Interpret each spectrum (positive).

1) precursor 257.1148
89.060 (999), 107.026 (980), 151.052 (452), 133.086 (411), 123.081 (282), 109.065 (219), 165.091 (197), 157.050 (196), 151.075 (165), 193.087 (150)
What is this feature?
[M+H]+ of C10H21ClO5; best candidate, uncertain: 2-[2-[2-[2-(2-chloroethoxy)ethoxy]ethoxy]ethoxy]ethanol, OCCOCCOCCOCCOCCCl. Class: Organooxygen compounds. Eluted at 246 s.
Structure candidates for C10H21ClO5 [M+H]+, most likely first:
2-[2-[2-[2-(2-chloroethoxy)ethoxy]ethoxy]ethoxy]ethanol, OCCOCCOCCOCCOCCCl 0.52
other 0.48
Annotated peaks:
151.052 = C6H12ClO2+ (loss of C4H10O3)
133.086 = C6H13O3+ (loss of C4H9ClO2)
123.081 = C8H11O+ (loss of C2H11ClO4)
109.065 = C7H9O+ (loss of C3H13ClO4)
107.026 = C4H8ClO+ (loss of C6H14O4)
89.060 = C4H9O2+ (loss of C6H13ClO3)

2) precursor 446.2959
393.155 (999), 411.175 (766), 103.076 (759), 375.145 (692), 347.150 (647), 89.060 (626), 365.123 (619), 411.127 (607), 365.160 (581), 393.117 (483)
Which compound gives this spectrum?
Likely formula C19H40O10 ([M+NH4]+, ion C19H44NO10+). Some main peaks are unassigned, so the spectrum may be mixed. Eluted at 269 s.

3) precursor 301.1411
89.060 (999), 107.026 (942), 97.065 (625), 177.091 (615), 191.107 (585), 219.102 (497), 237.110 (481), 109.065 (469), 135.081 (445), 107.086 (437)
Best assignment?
Likely formula C12H25ClO6 ([M+H]+, ion C12H26ClO6+). A better scan would help confirm this. Eluted at 270 s.
Structure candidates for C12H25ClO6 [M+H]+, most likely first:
OCCOCCOCCOCCOCCOCCCl 0.39
other 0.61
Annotated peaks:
135.081 = C9H11O+ (loss of C3H15ClO5)
109.065 = C7H9O+ (loss of C5H17ClO5)
107.086 = C8H11+ (loss of C4H15ClO6)
107.026 = C4H8ClO+ (loss of C8H18O5)
97.065 = C6H9O+
89.060 = C4H9O2+

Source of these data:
Source given for the study: environmental samples
Instrument: Q Exactive
Preparation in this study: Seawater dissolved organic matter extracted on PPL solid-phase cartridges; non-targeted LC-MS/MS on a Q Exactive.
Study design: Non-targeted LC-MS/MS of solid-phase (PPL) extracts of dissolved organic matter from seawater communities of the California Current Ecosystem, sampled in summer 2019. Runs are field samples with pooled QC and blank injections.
Extract: PPL solid-phase extraction
Setting: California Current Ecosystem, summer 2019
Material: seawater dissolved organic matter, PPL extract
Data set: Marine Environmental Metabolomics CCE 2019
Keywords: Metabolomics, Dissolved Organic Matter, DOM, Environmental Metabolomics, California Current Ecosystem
